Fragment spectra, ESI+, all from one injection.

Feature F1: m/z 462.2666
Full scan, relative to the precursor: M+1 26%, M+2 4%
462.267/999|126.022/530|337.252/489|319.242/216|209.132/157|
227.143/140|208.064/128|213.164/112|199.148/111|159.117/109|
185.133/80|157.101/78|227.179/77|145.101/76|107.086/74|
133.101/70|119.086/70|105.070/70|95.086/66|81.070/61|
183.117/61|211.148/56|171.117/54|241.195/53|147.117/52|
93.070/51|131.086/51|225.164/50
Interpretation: Best ion formula, uncertain: C26H40NO4S+. Observed at 2.3 min. CE 35.
Peak formulas, by exact mass: 81.070 = C6H9+ | 93.070 = C7H9+ | 95.086 = C7H11+ | 105.070 = C8H9+ | 107.086 = C8H11+ | 119.086 = C9H11+ | 126.022 = C2H8NO3S+ | 131.086 = C10H11+ | 133.101 = C10H13+ | 145.101 = C11H13+ | 147.117 = C11H15+ | 157.101 = C12H13+ | 159.117 = C12H15+ | 171.117 = C13H15+ | 183.117 = C14H15+ | 185.133 = C14H17+ | 199.148 = C15H19+ | 208.064 = C7H14NO4S+ | 209.132 = C16H17+ | 211.148 = C16H19+ | 213.164 = C16H21+ | 225.164 = C17H21+ | 227.143 = C16H19O+ | 227.179 = C17H23+ | 241.195 = C18H25+ | 319.242 = C24H31+ (C2H9NO4S lost) | 462.267 = C26H40NO4S+ (precursor)

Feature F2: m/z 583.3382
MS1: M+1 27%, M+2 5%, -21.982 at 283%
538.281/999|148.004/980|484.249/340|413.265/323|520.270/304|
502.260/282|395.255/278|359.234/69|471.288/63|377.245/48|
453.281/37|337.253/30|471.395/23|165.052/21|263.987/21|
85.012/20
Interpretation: Best ion formula, uncertain: C28H52N2NaO7S+. This ion alone may not settle the call. Observed at 2.3 min. CE 35.
Peak formulas, by exact mass: 359.234 = C16H36N2NaO3S+ | 395.255 = C21H35N2O5+ (C7H17NaO2S lost) | 413.265 = C21H37N2O6+ (C7H15NaOS lost) | 471.288 = C22H44N2NaO5S+ (C6H8O2 lost) | 538.281 = C26H45NNaO7S+ (C2H7N lost)

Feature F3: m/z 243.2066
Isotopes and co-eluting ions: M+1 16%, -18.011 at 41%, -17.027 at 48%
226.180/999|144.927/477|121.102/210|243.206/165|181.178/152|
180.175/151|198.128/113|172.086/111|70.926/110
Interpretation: Best ion formula, uncertain: C13H27N2O2+. Observed at 2.7 min. CE 35.
Peak formulas, by exact mass: 121.102 = C9H13+ (C4H14N2O2 lost) | 180.175 = C12H22N+ (CH5NO2 lost) | 226.180 = C13H24NO2+ (NH3 lost) | 243.206 = C13H27N2O2+ (precursor)

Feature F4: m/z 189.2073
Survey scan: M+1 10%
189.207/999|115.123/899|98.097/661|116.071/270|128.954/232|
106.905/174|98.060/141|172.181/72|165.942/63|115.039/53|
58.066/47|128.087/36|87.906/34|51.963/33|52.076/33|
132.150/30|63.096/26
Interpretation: Tentatively NCCCNCCCNCCCN or a related isomer (C9H24N4, [M+H]+). Class: Organonitrogen compounds. Observed at 2.7 min. CE 35.
Candidates for C9H24N4 [M+H]+, with the chance of each: NCCCNCCCNCCCN, p=0.46 | none of these, p=0.54
Peak formulas, by exact mass: 58.066 = C3H8N+ (C6H17N3 lost) | 98.097 = C6H12N+ (C3H13N3 lost) | 115.123 = C6H15N2+ (C3H10N2 lost) | 172.181 = C9H22N3+ (NH3 lost) | 189.207 = C9H25N4+ (precursor)

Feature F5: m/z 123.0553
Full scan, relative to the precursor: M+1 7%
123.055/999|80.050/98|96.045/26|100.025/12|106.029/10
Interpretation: [M+H]+ of C6H6N2O, probably Nicotinamide, NC(=O)c1cccnc1. Class: Pyridines and derivatives. Observed at 2.8 min. CE 35.
Candidates for C6H6N2O [M+H]+, with the chance of each: Nicotinamide, NC(=O)c1cccnc1, p=0.87 | none of these, p=0.13
Peak formulas, by exact mass: 80.050 = C5H6N+ (HNCO lost) | 96.045 = C5H6NO+ (HCN lost) | 106.029 = C6H4NO+ (NH3 lost) | 123.055 = C6H7N2O+ (precursor)

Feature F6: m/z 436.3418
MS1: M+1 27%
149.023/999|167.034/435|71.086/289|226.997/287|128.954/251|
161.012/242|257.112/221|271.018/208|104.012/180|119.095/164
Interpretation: Tentatively Diisononyl phthalate, CC(C)CCCCCCOC(=O)c1ccccc1C(=O)OCCCCCCC(C)C or a related isomer (C26H42O4, [M+NH4]+). Class: Benzene and substituted derivatives. Observed at 2.9 min. CE 35.
Candidates for C26H42O4 [M+NH4]+, with the chance of each: Diisononyl phthalate, CC(C)CCCCCCOC(=O)c1ccccc1C(=O)OCCCCCCC(C)C, p=0.53 | none of these, p=0.47
Peak formulas, by exact mass: 71.086 = C5H11+ | 149.023 = C8H5O3+ | 167.034 = C8H7O4+

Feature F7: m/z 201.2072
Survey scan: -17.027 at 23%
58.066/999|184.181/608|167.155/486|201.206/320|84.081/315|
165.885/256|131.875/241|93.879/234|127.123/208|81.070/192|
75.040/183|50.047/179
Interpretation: Ion C10H25N4+, likely [M+H]+ of C10H24N4; structure open. Observed at 2.9 min. CE 35.
Candidates for C10H24N4 [M+H]+, with the chance of each: 3-[4-(3-aminopropyl)piperazin-1-yl]propan-1-amine, NCCCN1CCN(CCCN)CC1, p=0.29 | Cyclam, C1CNCCNCCCNCCNC1, p=0.13 | N,N'-bis(3-aminopropyl)but-2-ene-1,4-diamine, NCCCNCC=CCNCCCN, p=0.05 | none of these, p=0.53
Peak formulas, by exact mass: 58.066 = C3H8N+ (C7H17N3 lost) | 81.070 = C6H9+ (C4H16N4 lost) | 84.081 = C5H10N+ (C5H15N3 lost) | 127.123 = C7H15N2+ (C3H10N2 lost) | 184.181 = C10H22N3+ (NH3 lost) | 201.206 = C10H25N4+ (precursor)

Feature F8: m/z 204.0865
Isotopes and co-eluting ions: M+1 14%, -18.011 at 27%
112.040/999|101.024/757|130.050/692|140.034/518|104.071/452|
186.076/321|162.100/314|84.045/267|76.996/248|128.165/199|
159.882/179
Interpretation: Tentatively 4-[(2-ethoxy-2-oxoethyl)amino]-4-oxobutanoic acid, CCOC(=O)CNC(=O)CCC(=O)O or a related isomer (C8H13NO5, [M+H]+). Observed at 3.1 min. CE 35.
Candidates for C8H13NO5 [M+H]+, with the chance of each: 4-[(2-ethoxy-2-oxoethyl)amino]-4-oxobutanoic acid, CCOC(=O)CNC(=O)CCC(=O)O, p=0.33 | none of these, p=0.67
Peak formulas, by exact mass: 84.045 = C4H6NO+ (C4H8O4 lost) | 101.024 = C4H5O3+ (C4H9NO2 lost) | 104.071 = C4H10NO2+ (C4H4O3 lost) | 112.040 = C5H6NO2+ (C3H8O3 lost) | 130.050 = C5H8NO3+ (C3H6O2 lost) | 140.034 = C6H6NO3+ (C2H8O2 lost) | 186.076 = C8H12NO4+ (H2O lost)

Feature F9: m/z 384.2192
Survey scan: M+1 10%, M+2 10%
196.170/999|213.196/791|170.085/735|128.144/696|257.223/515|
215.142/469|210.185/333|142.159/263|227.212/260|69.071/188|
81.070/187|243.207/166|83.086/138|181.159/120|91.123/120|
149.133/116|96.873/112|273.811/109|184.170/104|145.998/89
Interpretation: Small ions: 149.133 C11H17+, 142.159 C9H20N+, 128.144 C8H18N+, 83.086 C6H11+, 81.070 C6H9+. No formula scored well. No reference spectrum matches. Observed at 3.4 min. CE 35.

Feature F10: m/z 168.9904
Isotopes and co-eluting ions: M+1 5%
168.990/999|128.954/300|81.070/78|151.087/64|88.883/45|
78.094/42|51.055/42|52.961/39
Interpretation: No formula scored well. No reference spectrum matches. Observed at 3.4 min. CE 35.

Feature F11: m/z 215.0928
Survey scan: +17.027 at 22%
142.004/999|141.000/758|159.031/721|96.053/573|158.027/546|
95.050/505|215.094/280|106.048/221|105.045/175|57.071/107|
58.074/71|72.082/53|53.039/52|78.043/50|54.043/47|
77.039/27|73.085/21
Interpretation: Precursor loses C4H8 to 159.031. Small ions: 105.045 C6H5N2+, 95.050 C6H7O+. No formula scored well. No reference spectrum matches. Observed at 3.5 min. CE 35.

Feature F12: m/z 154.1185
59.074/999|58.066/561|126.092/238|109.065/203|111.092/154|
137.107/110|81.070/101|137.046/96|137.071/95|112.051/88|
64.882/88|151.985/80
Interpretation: No formula scored well. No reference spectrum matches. The spectrum may be mixed. Observed at 3.5 min. CE 35.

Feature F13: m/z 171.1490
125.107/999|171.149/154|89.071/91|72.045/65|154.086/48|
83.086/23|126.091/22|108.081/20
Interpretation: Best ion formula, uncertain: C9H19N2O+. This ion alone may not settle the call. The spectrum may be mixed. Observed at 3.6 min. CE 35.
Peak formulas, by exact mass: 72.045 = C3H6NO+ (C6H13N lost) | 89.071 = C3H9N2O+ (C6H10 lost) | 125.107 = C7H13N2+ (C2H6O lost) | 171.149 = C9H19N2O+ (precursor)

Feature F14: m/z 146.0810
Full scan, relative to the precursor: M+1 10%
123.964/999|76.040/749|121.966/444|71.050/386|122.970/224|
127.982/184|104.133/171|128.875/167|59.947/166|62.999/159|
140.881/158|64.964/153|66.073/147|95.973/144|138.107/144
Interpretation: Best ion formula, uncertain: C6H12NO3+. This ion alone may not settle the call. Much of the strong signal is not assigned to this ion. Observed at 3.6 min. CE 35.

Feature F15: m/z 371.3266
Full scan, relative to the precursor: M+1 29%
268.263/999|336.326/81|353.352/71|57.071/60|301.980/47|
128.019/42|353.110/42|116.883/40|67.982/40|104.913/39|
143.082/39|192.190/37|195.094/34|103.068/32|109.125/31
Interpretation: Best ion formula, uncertain: C21H43N2O3+. Observed at 3.8 min. CE 35.
Peak formulas, by exact mass: 57.071 = C4H9+ | 268.263 = C17H34NO+ (C4H9NO2 lost)

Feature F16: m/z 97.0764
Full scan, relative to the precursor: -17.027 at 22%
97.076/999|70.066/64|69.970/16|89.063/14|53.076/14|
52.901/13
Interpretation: Precursor loses HCN to 70.066. Small ions: 70.066 C4H8N+. No formula scored well. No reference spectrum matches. Observed at 3.9 min. CE 35.

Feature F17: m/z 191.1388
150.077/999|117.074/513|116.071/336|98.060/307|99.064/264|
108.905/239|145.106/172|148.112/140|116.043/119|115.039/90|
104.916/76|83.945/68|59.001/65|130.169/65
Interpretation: Small ions: 116.071 C5H10NO2+. No formula scored well. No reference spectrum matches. The spectrum may be mixed. Observed at 4.0 min. CE 35.

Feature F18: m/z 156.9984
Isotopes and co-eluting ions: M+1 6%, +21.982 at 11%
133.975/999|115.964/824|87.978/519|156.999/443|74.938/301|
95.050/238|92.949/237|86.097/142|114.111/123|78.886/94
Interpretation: Reads as inorganic or metal-containing ion. Observed at 4.1 min. CE 35.

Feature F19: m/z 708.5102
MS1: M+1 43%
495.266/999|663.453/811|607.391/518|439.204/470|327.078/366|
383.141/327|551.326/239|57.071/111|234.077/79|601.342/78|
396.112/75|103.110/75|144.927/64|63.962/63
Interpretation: Precursor loses C2H7N to 663.453. Ranked ion formulas (unconfirmed): C46H66N3O3+ 0.13. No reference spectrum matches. Observed at 4.3 min. CE 35.

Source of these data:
Instrument: Q Exactive
Preparation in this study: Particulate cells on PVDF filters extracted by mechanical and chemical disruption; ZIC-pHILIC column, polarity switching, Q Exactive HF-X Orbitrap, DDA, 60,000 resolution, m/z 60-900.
Material: standard mix of compounds in water
Run type: standard
Method: HILIC positive mode DDA
This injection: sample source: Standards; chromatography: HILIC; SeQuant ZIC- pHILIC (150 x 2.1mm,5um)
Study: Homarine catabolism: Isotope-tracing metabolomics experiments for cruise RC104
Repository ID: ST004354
